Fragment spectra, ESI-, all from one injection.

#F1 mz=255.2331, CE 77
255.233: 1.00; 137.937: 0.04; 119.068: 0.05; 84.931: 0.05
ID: Ion formula C16H31O2-; adduct and structure open. Observed at 11.2 min.

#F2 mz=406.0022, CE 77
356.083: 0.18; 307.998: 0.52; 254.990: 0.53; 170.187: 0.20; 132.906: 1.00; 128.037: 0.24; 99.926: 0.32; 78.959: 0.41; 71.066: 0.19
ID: Reads as inorganic or metal-containing ion. Estimated probability 0.80. Observed at 11.3 min.

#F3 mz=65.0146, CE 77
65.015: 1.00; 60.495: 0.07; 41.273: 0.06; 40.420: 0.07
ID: Ion formula C3HN2-; adduct and structure open. This scan alone may not settle the call. Observed at 11.2 min.

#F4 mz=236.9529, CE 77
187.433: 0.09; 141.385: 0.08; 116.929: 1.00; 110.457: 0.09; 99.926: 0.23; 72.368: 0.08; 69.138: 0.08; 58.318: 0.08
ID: Reads as inorganic or metal-containing ion. This scan alone may not settle the call. Estimated probability 0.78. Observed at 11.3 min.

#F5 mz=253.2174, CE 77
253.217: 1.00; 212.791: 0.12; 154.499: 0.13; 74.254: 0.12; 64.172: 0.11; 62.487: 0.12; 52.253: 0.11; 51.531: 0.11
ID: Ion formula C16H29O2-; adduct and structure open. This scan alone may not settle the call. Observed at 11.2 min.

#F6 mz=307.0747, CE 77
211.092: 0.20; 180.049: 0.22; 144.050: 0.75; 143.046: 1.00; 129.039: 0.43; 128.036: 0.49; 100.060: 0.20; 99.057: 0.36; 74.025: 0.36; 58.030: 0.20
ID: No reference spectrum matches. Formula: undetermined. The spectrum may be mixed. Observed at 11.2 min.

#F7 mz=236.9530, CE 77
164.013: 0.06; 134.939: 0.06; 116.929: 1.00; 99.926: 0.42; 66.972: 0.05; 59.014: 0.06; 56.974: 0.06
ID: Reads as inorganic or metal-containing ion. This scan alone may not settle the call. Estimated probability 0.78. Observed at 11.2 min.

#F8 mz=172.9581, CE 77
159.354: 0.17; 154.948: 1.00 (C2H3O4S2- loss of H2O); 100.345: 0.20; 88.914: 0.19; 76.970: 0.43 (CHO2S- loss of CH4O3S); 58.310: 0.19; 48.209: 0.17
ID: Best ion formula, uncertain: C2H5O5S2-. This scan alone may not settle the call. Estimated probability 0.87. Observed at 11.2 min.

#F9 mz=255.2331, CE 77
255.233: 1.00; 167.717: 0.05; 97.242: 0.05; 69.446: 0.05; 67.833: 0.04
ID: Ion formula C16H31O2-; adduct and structure open. This scan alone may not settle the call. Observed at 11.2 min.

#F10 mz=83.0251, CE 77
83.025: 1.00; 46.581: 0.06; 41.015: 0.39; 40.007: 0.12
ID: Ion C3H3N2O-, likely [M-H]- of C3H4N2O; structure open. Estimated probability 0.98. Observed at 11.2 min.
Possible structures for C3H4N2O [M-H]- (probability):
- N-cyanoacetamide, CC(=O)NC#N 0.17
- 5-methyl-1,2,4-oxadiazole, Cc1ncno1 0.04
- not listed 0.79

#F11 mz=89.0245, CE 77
89.025: 1.00 (precursor); 71.518: 0.10; 46.026: 0.10; 43.019: 0.40 (C2H3O- loss of CH2O2)
ID: Ion formula C3H5O3-; adduct and structure open. This scan alone may not settle the call. Estimated probability 0.98. Observed at 11.3 min.

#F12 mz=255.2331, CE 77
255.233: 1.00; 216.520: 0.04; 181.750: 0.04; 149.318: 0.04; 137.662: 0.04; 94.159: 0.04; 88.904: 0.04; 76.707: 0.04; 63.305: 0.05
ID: Best ion formula, uncertain: C16H31O2-. This scan alone may not settle the call. Observed at 11.3 min.

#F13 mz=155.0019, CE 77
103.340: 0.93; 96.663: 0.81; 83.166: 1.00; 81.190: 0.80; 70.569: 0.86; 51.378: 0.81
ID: Best ion formula, uncertain: C3H7O5S-. This scan alone may not settle the call. Some main peaks are unassigned, so the spectrum may be mixed. Observed at 11.2 min.

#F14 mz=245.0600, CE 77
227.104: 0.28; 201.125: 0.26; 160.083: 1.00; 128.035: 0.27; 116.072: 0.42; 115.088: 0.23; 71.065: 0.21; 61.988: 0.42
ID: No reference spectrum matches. Formula: undetermined. Observed at 11.2 min.

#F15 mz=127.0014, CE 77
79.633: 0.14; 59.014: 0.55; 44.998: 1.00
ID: Probably not a sample metabolite as such: salt cluster ion, C3H4O4Na-. Estimated probability 0.97. Observed at 11.2 min.

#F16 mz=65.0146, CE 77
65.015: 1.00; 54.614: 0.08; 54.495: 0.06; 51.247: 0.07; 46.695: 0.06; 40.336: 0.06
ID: Ion formula C3HN2-; adduct and structure open. This scan alone may not settle the call. Observed at 11.3 min.

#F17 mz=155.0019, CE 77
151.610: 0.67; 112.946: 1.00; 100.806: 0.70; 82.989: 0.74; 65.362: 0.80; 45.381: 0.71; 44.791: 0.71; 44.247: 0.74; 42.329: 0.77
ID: Best ion formula, uncertain: C3H7O5S-. This scan alone may not settle the call. Some main peaks are unassigned, so the spectrum may be mixed. Observed at 11.3 min.

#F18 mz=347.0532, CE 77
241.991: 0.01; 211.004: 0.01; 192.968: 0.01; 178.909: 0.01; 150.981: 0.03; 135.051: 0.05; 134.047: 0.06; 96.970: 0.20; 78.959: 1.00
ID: Reads as inorganic or metal-containing ion. Estimated probability 0.80. The spectrum may be mixed. Observed at 11.3 min.

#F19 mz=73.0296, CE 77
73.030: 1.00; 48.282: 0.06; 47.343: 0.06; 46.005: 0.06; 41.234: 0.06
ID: Best ion formula, uncertain: C3H5O2-. This scan alone may not settle the call. Observed at 11.3 min.

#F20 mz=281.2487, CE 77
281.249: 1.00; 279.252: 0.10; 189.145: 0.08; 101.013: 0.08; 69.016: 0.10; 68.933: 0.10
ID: Ion formula C18H33O2-; adduct and structure open. Observed at 11.3 min.

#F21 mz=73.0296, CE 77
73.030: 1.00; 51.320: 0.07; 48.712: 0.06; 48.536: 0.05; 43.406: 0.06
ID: Best ion formula, uncertain: C3H5O2-. This scan alone may not settle the call. Observed at 11.2 min.

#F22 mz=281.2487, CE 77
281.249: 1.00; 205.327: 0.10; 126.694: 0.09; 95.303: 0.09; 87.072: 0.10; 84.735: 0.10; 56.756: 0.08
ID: Ion formula C18H33O2-; adduct and structure open. This scan alone may not settle the call. Observed at 11.3 min.

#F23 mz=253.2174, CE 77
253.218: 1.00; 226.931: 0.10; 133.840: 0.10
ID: Ion formula C16H29O2-; adduct and structure open. This scan alone may not settle the call. Observed at 11.3 min.

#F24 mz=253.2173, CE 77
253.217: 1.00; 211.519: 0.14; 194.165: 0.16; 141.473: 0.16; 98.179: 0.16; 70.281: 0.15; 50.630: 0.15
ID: Ion formula C16H29O2-; adduct and structure open. This scan alone may not settle the call. Observed at 11.3 min.

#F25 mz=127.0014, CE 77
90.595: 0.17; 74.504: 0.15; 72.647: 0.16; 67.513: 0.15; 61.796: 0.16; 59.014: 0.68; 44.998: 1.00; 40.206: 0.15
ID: Probably not a sample metabolite as such: salt cluster ion, C3H4O4Na-. Estimated probability 0.97. Observed at 11.3 min.

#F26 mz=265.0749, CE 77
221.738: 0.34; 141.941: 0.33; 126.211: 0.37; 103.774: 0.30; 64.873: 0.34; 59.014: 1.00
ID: Best ion formula, uncertain: C10H17O6S-. This scan alone may not settle the call. Some main peaks are unassigned, so the spectrum may be mixed. Observed at 11.3 min.

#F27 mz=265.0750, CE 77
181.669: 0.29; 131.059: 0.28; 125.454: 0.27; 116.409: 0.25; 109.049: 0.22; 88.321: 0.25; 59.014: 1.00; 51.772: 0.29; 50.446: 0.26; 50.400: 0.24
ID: Ion formula C10H17O6S-; adduct and structure open. This scan alone may not settle the call. Some main peaks are unassigned, so the spectrum may be mixed. Observed at 11.2 min.

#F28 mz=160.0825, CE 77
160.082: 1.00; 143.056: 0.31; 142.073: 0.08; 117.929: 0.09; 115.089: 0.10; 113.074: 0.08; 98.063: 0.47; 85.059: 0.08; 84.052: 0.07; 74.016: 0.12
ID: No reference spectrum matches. Formula: undetermined. Precursor loses NH3 to 143.056, H2O to 142.073. Observed at 11.2 min.

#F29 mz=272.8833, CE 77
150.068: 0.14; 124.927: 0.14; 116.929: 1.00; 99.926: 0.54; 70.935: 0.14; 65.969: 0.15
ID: Reads as inorganic or metal-containing ion. Estimated probability 0.65. Observed at 11.2 min.

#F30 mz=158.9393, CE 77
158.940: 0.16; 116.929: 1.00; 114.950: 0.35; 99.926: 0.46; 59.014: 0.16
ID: Reads as inorganic or metal-containing ion. Estimated probability 0.80. The spectrum may be mixed. Observed at 11.3 min.

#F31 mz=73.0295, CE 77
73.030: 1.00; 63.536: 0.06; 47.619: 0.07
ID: Best ion formula, uncertain: C3H5O2-. This scan alone may not settle the call. Observed at 11.3 min.

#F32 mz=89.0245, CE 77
89.024: 1.00 (precursor); 82.089: 0.08; 46.683: 0.08; 44.588: 0.07; 43.019: 0.42 (C2H3O- loss of CH2O2); 41.281: 0.09; 40.774: 0.08
ID: Ion formula C3H5O3-; adduct and structure open. This scan alone may not settle the call. Estimated probability 0.98. Observed at 11.2 min.

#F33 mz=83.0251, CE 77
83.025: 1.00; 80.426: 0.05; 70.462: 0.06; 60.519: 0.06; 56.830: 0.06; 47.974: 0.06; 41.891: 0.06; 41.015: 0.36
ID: Ion C3H3N2O-, likely [M-H]- of C3H4N2O; structure open. This scan alone may not settle the call. Estimated probability 0.75. Observed at 11.2 min.
Possible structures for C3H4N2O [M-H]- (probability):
- 1,3-Dihydroimidazol-2-one, O=c1[nH]cc[nH]1 0.26
- Cyanoacetamide, N#CCC(N)=O 0.05
- not listed 0.69

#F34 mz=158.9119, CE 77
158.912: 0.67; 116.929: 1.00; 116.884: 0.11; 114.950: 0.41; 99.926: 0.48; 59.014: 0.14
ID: Reads as inorganic or metal-containing ion. Estimated probability 0.80. The spectrum may be mixed. Observed at 11.3 min.

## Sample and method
Species: Escherichia coli
MS platform: Thermo Orbitrap Exploris 240
This injection: material: bacterial cell pellet; time: 0 h; dose: 4x MIC; strain: clinical isolate
Study: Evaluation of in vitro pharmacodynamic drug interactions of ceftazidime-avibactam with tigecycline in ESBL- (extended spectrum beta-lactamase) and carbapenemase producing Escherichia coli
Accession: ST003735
